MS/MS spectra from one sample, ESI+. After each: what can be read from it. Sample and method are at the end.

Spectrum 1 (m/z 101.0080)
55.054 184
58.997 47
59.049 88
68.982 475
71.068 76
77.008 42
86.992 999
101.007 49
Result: Probably not a sample metabolite as such: magnesium adduct ion, MgC2H5O3+. RT = 1067 s

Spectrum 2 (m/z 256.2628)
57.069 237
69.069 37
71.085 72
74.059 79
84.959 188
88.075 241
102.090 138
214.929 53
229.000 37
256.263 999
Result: Likely Palmitamide, CCCCCCCCCCCCCCCC(N)=O or a close isomer (C16H33NO, [M+H]+). RT = 1067 s.
Chance of each structure for C16H33NO [M+H]+: Palmitamide, CCCCCCCCCCCCCCCC(N)=O (0.33); other (0.67)
Peak assignments: m/z 57.069 C4H9+ (loss of C12H25NO); m/z 69.069 C5H9+ (loss of C11H25NO); m/z 71.085 C5H11+ (loss of C11H23NO); m/z 74.059 C3H8NO+ (loss of C13H26); m/z 88.075 C4H10NO+ (loss of C12H24); m/z 102.090 C5H12NO+ (loss of C11H22); m/z 256.263 precursor

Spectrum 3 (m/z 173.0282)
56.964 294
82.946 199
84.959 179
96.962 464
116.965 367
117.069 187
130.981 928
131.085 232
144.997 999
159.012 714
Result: Likely inorganic or metal-containing ion. This scan alone may not settle the call. RT = 1067 s

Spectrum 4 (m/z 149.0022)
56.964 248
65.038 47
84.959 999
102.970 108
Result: Likely inorganic or metal-containing ion. RT = 1067 s

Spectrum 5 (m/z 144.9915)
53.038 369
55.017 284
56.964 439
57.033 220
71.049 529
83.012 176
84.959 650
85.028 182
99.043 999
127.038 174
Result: Low-mass fragments fit 83.012 C4H3O2+. RT = 1067 s

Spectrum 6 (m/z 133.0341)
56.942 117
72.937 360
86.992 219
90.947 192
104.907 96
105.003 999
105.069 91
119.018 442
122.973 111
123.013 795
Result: Probably not a sample metabolite as such: magnesium adduct ion, MgC3H9O4+. RT = 1068 s

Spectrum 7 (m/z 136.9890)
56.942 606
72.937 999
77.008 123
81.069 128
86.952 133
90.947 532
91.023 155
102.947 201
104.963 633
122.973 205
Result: Probably not a sample metabolite as such: iron adduct ion, FeC2H9O3+. RT = 1068 s

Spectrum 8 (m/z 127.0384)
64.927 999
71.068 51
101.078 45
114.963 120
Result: Tentative composition C6H7O3+. This scan alone may not settle the call. Some main peaks are unassigned, so the spectrum may be mixed. RT = 1068 s

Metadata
Source: Homo sapiens
Acquired on: Orbitrap Fusion Lumos
Study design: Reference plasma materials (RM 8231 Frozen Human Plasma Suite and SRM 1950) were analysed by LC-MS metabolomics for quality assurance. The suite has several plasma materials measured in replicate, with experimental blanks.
This injection: method: C18 HSS T3, positive mode; material: plasma (NIST RM 8231 suite); extract: cold ethanol protein precipitation; group: suite 2 material C
Project: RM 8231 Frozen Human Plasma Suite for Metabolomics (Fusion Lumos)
